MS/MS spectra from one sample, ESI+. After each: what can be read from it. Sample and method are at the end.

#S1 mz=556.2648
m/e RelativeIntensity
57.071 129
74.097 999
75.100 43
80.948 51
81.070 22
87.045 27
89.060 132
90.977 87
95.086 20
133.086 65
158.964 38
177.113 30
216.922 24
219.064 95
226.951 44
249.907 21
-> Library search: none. Formula: undetermined. Low-mass fragments fit 133.086 C6H13O3+, 89.060 C4H9O2+, 74.097 C4H12N+. RT = 9.4 min

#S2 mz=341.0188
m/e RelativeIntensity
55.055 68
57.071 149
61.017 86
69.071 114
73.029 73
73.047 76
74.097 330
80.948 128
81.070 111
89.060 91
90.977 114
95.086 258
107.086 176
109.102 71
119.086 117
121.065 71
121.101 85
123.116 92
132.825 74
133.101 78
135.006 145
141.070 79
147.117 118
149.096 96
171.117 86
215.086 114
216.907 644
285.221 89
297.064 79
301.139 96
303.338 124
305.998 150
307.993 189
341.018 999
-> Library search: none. Formula: undetermined. Low-mass fragments fit 133.101 C10H13+, 121.101 C9H13+, 121.065 C8H9O+, 119.086 C9H11+, 109.102 C8H13+, 107.086 C8H11+, 95.086 C7H11+, 89.060 C4H9O2+, 81.070 C6H9+, 73.029 C3H5O2+. RT = 9.5 min

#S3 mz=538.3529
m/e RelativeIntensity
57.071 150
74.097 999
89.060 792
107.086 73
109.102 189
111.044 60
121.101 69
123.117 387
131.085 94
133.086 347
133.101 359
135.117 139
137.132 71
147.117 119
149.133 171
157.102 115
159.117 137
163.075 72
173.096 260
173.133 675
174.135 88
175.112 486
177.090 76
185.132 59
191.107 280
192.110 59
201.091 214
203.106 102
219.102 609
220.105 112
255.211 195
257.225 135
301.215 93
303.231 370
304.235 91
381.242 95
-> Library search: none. Formula: undetermined. Low-mass fragments fit 173.133 C13H17+, 173.096 C12H13O+, 157.102 C12H13+, 149.133 C11H17+, 147.117 C11H15+, 135.117 C10H15+, 123.117 C9H15+, 121.101 C9H13+, 111.044 C6H7O2+, 109.102 C8H13+, 107.086 C8H11+, 89.060 C4H9O2+, 74.097 C4H12N+. Commonly read as 89.060 (polyethylene glycol unit), though other structures fit. RT = 9.5 min

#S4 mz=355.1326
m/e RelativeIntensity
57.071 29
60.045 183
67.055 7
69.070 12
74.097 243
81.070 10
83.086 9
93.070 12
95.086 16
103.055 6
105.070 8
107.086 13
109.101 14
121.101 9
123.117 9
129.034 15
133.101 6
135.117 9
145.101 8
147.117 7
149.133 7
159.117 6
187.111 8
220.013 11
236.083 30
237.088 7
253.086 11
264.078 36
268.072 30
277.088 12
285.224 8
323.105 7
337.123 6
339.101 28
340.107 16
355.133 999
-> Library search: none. Formula: undetermined. Low-mass fragments fit 109.101 C8H13+, 107.086 C8H11+, 95.086 C7H11+, 74.097 C4H12N+, 69.070 C5H9+. RT = 9.5 min

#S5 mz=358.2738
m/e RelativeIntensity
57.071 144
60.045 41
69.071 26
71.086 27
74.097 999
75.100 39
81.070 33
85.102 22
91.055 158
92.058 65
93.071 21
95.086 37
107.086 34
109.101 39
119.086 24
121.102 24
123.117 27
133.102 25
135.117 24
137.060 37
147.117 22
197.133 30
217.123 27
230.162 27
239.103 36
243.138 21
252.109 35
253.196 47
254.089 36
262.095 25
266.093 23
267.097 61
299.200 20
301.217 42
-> Tentative composition C23H36NO2+. Confidence 0.83. RT = 9.6 min.
Structure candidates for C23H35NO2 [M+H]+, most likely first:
  0.14 CC(C)CC(=O)C1CCC2C3CCC4NC(=O)C=CC4(C)C3CCC12C
  0.86 something else
Peak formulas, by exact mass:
  57.071 = C4H9+
  60.045 = C2H6NO+
  74.097 = C4H12N+
  91.055 = C7H7+
  253.196 = C19H25+
  301.217 = C20H29O2+ (C3H7N lost)

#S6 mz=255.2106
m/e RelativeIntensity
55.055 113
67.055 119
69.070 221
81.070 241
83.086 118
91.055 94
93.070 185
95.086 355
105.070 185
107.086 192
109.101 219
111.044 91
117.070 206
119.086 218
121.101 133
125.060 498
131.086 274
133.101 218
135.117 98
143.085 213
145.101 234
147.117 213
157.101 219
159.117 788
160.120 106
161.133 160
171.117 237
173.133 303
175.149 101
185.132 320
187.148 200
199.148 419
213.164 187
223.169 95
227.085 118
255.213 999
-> Tentative composition C19H27+. Confidence 0.80. RT = 9.6 min.
Peak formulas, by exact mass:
  55.055 = C4H7+
  67.055 = C5H7+
  69.070 = C5H9+
  81.070 = C6H9+
  83.086 = C6H11+
  91.055 = C7H7+
  93.070 = C7H9+
  95.086 = C7H11+
  105.070 = C8H9+
  107.086 = C8H11+
  109.101 = C8H13+
  117.070 = C9H9+
  119.086 = C9H11+
  121.101 = C9H13+
  131.086 = C10H11+
  133.101 = C10H13+
  135.117 = C10H15+
  143.085 = C11H11+
  145.101 = C11H13+
  147.117 = C11H15+
  157.101 = C12H13+ (C7H14 lost)
  159.117 = C12H15+ (C7H12 lost)
  161.133 = C12H17+ (C7H10 lost)
  171.117 = C13H15+ (C6H12 lost)
  173.133 = C13H17+ (C6H10 lost)
  175.149 = C13H19+ (C6H8 lost)
  185.132 = C14H17+ (C5H10 lost)
  187.148 = C14H19+ (C5H8 lost)
  199.148 = C15H19+ (C4H8 lost)
  213.164 = C16H21+ (C3H6 lost)
  255.213 = C19H27+ precursor

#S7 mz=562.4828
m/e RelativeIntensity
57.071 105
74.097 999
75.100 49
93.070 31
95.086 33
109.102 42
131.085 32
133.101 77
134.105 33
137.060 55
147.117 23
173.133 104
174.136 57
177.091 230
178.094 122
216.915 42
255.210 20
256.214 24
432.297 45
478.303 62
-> Tentative composition C35H64NO4+. Confidence 0.56. RT = 9.6 min.
Peak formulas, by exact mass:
  57.071 = C4H9+
  109.102 = C8H13+
  133.101 = C10H13+
  137.060 = C8H9O2+
  173.133 = C13H17+
  177.091 = C11H13O2+

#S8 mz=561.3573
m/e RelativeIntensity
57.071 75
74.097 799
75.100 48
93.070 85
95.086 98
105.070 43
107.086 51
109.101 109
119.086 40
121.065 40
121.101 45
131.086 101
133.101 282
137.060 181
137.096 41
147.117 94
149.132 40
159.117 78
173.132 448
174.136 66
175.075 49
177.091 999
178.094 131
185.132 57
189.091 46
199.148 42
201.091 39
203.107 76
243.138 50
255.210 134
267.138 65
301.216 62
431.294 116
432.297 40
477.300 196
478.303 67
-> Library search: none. Formula: undetermined. Low-mass fragments fit 173.132 C13H17+, 159.117 C12H15+, 147.117 C11H15+, 133.101 C10H13+, 131.086 C10H11+, 109.101 C8H13+, 107.086 C8H11+, 95.086 C7H11+, 93.070 C7H9+, 74.097 C4H12N+. RT = 9.6 min

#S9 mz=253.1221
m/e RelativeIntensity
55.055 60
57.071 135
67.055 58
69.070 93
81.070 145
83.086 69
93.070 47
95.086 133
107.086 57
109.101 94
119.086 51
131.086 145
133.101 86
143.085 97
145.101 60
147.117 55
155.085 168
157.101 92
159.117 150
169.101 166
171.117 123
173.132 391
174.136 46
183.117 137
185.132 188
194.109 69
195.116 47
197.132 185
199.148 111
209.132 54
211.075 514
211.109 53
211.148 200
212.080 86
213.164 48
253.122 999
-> Tentative composition C17H17O2+. Confidence 0.72. RT = 9.6 min.
Peak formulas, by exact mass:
  55.055 = C4H7+
  57.071 = C4H9+
  67.055 = C5H7+
  69.070 = C5H9+
  81.070 = C6H9+
  83.086 = C6H11+
  93.070 = C7H9+
  95.086 = C7H11+
  107.086 = C8H11+
  119.086 = C9H11+
  131.086 = C10H11+
  133.101 = C10H13+
  143.085 = C11H11+
  145.101 = C11H13+
  155.085 = C12H11+ (C5H6O2 lost)
  157.101 = C12H13+ (C5H4O2 lost)
  169.101 = C13H13+ (C4H4O2 lost)
  171.117 = C13H15+ (C4H2O2 lost)
  183.117 = C14H15+ (C3H2O2 lost)
  194.109 = C15H14+•
  195.116 = C15H15+ (C2H2O2 lost)
  197.132 = C15H17+ (C2O2 lost)
  211.075 = C14H11O2+ (C3H6 lost)
  253.122 = C17H17O2+ precursor

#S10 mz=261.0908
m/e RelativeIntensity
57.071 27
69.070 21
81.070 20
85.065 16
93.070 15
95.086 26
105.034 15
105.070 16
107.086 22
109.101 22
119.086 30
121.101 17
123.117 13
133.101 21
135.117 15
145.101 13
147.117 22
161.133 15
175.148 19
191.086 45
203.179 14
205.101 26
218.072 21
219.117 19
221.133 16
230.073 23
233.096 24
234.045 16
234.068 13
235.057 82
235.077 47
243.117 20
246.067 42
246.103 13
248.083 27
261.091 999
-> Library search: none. Formula: undetermined. Neutral losses: CO to 233.096. Low-mass fragments fit 123.117 C9H15+, 121.101 C9H13+, 119.086 C9H11+, 109.101 C8H13+, 107.086 C8H11+, 105.070 C8H9+, 95.086 C7H11+, 93.070 C7H9+, 85.065 C5H9O+, 81.070 C6H9+, 69.070 C5H9+. RT = 9.6 min

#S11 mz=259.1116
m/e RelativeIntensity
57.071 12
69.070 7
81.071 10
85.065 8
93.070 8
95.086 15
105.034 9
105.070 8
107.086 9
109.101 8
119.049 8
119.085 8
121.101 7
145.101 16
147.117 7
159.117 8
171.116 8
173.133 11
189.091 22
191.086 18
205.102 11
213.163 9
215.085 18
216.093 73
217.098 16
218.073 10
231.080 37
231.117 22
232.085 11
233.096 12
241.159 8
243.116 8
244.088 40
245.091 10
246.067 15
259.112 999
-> Tentative composition C19H15O+. Confidence 0.65. RT = 9.6 min.
Peak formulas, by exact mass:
  93.070 = C7H9+
  105.034 = C7H5O+
  105.070 = C8H9+
  119.049 = C8H7O+
  191.086 = C15H11+ (C4H4O lost)
  205.102 = C16H13+ (C3H2O lost)
  215.085 = C17H11+ (C2H4O lost)
  216.093 = C17H12+•
  218.073 = C16H10O+•
  231.080 = C17H11O+ (C2H4 lost)
  231.117 = C18H15+ (CO lost)
  233.096 = C17H13O+ (C2H2 lost)
  244.088 = C18H12O+•
  259.112 = C19H15O+ precursor

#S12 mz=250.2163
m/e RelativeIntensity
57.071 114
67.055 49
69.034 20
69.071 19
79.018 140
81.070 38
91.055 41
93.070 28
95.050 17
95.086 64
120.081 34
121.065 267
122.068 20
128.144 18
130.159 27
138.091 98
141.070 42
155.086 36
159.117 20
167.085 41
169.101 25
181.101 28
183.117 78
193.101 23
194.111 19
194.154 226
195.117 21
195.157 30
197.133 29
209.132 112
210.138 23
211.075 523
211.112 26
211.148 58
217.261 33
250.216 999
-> Tentative composition C16H28NO+. Confidence 0.60. RT = 9.6 min.
Peak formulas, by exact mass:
  57.071 = C4H9+
  67.055 = C5H7+
  79.018 = C5H3O+
  81.070 = C6H9+
  91.055 = C7H7+
  93.070 = C7H9+
  95.086 = C7H11+
  120.081 = C8H10N+
  121.065 = C8H9O+
  130.159 = C8H20N+
  138.091 = C8H12NO+
  194.154 = C12H20NO+ (C4H8 lost)
  250.216 = C16H28NO+ precursor

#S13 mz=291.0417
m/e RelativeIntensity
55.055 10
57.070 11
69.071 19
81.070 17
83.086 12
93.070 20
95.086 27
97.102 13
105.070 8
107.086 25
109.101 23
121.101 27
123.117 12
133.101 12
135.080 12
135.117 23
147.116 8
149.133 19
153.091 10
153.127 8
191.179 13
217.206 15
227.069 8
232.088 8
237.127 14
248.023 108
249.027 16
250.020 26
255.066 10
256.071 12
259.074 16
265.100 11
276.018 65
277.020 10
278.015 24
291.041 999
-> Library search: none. Formula: undetermined. Low-mass fragments fit 105.070 C8H9+, 93.070 C7H9+, 83.086 C6H11+, 81.070 C6H9+, 57.070 C4H9+. RT = 9.6 min

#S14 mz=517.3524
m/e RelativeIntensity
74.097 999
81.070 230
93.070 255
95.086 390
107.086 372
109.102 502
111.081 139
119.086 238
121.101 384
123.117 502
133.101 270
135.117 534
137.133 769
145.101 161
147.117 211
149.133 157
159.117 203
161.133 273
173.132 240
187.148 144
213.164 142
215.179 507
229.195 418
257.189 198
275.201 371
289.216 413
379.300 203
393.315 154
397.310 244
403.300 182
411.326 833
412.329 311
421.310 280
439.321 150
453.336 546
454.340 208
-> C31H49O6+; most likely C31H48O6 as [M+H]+. No structure assigned. Confidence 0.95. RT = 9.6 min.
Peak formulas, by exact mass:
  81.070 = C6H9+
  93.070 = C7H9+
  95.086 = C7H11+
  107.086 = C8H11+
  109.102 = C8H13+
  111.081 = C7H11O+
  119.086 = C9H11+
  121.101 = C9H13+
  123.117 = C9H15+
  133.101 = C10H13+
  135.117 = C10H15+
  137.133 = C10H17+
  145.101 = C11H13+
  147.117 = C11H15+
  149.133 = C11H17+
  159.117 = C12H15+
  161.133 = C12H17+
  173.132 = C13H17+
  187.148 = C14H19+
  213.164 = C16H21+
  215.179 = C16H23+
  229.195 = C17H25+
  275.201 = C18H27O2+
  289.216 = C19H29O2+
  379.300 = C27H39O+
  393.315 = C28H41O+
  397.310 = C27H41O2+
  403.300 = C29H39O+
  411.326 = C28H43O2+
  439.321 = C29H43O3+ (C2H6O3 lost)
  453.336 = C30H45O3+ (CH2O2 + H2O lost)

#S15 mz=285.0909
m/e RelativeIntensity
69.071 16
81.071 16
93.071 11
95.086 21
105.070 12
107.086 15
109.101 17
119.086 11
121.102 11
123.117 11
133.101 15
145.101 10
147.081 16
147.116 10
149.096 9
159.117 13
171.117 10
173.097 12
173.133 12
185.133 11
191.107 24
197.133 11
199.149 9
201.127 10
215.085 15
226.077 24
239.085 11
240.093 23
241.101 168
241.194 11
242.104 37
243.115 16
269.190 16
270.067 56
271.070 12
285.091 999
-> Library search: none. Candidate ion formulas, none certain: C12H17N2O4S+ (62% of fragment height). Neutral losses: CO2 to 241.101. Low-mass fragments fit 173.133 C13H17+, 149.096 C10H13O+, 145.101 C11H13+, 123.117 C9H15+, 121.102 C9H13+, 119.086 C9H11+, 109.101 C8H13+, 107.086 C8H11+, 105.070 C8H9+, 95.086 C7H11+, 93.071 C7H9+. RT = 9.6 min

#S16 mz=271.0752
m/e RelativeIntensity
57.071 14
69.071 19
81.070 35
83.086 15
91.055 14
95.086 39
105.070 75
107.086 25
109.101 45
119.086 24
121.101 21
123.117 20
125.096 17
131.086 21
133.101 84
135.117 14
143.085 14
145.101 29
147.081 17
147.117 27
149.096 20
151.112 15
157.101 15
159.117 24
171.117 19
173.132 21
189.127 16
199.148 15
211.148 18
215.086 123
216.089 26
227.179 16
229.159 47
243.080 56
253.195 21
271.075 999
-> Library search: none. Candidate ion formulas, none certain: C11H15N2O4S+ (78% of fragment height). Neutral losses: CO to 243.080. Low-mass fragments fit 159.117 C12H15+, 157.101 C12H13+, 151.112 C10H15O+, 149.096 C10H13O+, 147.117 C11H15+, 145.101 C11H13+, 135.117 C10H15+, 133.101 C10H13+, 131.086 C10H11+, 125.096 C8H13O+, 123.117 C9H15+, 121.101 C9H13+, 119.086 C9H11+, 109.101 C8H13+, 107.086 C8H11+, 105.070 C8H9+, 95.086 C7H11+, 91.055 C7H7+, 83.086 C6H11+, 81.070 C6H9+. RT = 9.6 min

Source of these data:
Source given for the study: environmental samples
MS platform: Q Exactive HF
Preparation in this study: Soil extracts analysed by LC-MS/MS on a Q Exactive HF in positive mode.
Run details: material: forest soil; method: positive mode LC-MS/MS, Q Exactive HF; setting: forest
Title: Tuebingen Forest Soil Meta-Metabolome
Repository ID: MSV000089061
